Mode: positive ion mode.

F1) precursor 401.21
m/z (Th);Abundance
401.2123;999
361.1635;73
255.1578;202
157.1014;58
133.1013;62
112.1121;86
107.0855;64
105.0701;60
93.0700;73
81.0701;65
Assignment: Small ions: 157.1014 C12H13+, 133.1013 C10H13+, 112.1121 C7H14N+, 107.0855 C8H11+, 105.0701 C8H9+, 93.0700 C7H9+, 81.0701 C6H9+. Formula: undetermined. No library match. Retention time: 7.7 min.

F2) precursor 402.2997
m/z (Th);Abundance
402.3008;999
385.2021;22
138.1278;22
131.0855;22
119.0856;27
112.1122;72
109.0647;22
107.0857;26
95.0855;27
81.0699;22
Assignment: Small ions: 138.1278 C9H16N+, 131.0855 C10H11+, 119.0856 C9H11+, 112.1122 C7H14N+, 107.0857 C8H11+, 95.0855 C7H11+, 81.0699 C6H9+. Formula: undetermined. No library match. Retention time: 7.7 min.

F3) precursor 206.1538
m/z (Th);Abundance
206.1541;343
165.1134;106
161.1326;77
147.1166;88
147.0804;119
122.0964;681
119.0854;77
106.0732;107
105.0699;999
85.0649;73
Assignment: Small ions: 161.1326 C12H17+, 122.0964 C8H12N+, 105.0699 C8H9+. Formula: undetermined. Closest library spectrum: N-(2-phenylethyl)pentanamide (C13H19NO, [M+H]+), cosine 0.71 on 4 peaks; too weak to name it. Retention time: 7.7 min.

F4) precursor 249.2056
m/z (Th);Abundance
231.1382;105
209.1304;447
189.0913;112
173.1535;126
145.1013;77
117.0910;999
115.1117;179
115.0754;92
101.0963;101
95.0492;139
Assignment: Formula: undetermined. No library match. Retention time: 7.8 min.

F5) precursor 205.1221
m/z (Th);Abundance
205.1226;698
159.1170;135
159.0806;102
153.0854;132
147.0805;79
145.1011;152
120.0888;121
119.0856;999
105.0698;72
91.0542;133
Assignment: Small ions: 159.1170 C12H15+, 145.1011 C11H13+, 119.0856 C9H11+, 105.0698 C8H9+, 91.0542 C7H7+. Formula: undetermined. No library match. Retention time: 7.9 min.

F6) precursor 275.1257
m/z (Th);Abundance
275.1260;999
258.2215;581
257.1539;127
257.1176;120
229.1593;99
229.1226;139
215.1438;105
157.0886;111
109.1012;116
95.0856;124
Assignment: Small ions: 109.1012 C8H13+, 95.0856 C7H11+. Formula: undetermined. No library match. Retention time: 7.9 min.

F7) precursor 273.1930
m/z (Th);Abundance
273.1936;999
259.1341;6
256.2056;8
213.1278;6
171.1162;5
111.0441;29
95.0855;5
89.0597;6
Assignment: Small ions: 95.0855 C7H11+. Formula: undetermined. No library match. Retention time: 8.0 min.

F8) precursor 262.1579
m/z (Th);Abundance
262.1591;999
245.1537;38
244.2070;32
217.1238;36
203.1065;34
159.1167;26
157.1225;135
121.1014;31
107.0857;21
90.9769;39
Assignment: Small ions: 121.1014 C9H13+, 107.0857 C8H11+. Formula: undetermined. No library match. Retention time: 8.1 min.

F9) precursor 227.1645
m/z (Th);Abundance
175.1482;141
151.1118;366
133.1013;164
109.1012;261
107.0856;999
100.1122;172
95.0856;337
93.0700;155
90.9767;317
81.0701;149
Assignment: Small ions: 109.1012 C8H13+, 107.0856 C8H11+, 95.0856 C7H11+, 93.0700 C7H9+, 81.0701 C6H9+. Formula: undetermined. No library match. Retention time: 8.1 min.

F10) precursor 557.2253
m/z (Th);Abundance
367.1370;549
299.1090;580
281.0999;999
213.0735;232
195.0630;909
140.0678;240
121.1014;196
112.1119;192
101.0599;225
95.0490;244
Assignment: Small ions: 121.1014 C9H13+, 112.1119 C7H14N+. Formula: undetermined. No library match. Retention time: 8.1 min.

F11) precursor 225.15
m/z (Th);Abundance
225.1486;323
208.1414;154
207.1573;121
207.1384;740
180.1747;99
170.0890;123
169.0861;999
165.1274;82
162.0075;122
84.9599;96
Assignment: Formula: undetermined. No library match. Retention time: 8.2 min.

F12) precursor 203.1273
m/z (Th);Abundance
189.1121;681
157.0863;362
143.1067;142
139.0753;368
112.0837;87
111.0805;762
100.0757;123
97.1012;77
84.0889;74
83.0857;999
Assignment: Small ions: 97.1012 C7H13+, 83.0857 C6H11+. Formula: undetermined. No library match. Retention time: 8.2 min.

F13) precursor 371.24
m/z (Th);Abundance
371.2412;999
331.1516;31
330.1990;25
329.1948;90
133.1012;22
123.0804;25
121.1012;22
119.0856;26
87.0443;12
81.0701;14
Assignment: Small ions: 133.1012 C10H13+, 121.1012 C9H13+, 119.0856 C9H11+, 87.0443 C4H7O2+, 81.0701 C6H9+. Formula: undetermined. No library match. Retention time: 8.3 min.

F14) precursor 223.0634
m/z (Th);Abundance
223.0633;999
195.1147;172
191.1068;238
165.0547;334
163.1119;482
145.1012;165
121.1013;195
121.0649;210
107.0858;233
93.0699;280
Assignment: Small ions: 107.0858 C8H11+, 93.0699 C7H9+. Formula: undetermined. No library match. Retention time: 8.3 min.

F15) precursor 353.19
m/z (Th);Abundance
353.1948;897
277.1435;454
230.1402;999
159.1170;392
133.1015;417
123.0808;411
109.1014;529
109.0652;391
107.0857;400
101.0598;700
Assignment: Small ions: 159.1170 C12H15+, 133.1015 C10H13+, 109.1014 C8H13+, 107.0857 C8H11+. Formula: undetermined. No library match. Retention time: 8.3 min.

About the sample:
Source given for the study: environmental samples
Instrument: Q Exactive
Preparation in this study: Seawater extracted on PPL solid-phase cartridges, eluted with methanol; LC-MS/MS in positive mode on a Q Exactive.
This injection: extract: PPL solid-phase extraction; material: seawater dissolved organic matter; method: positive mode
Project: Marine DOM Hawaii K-Bay Survey
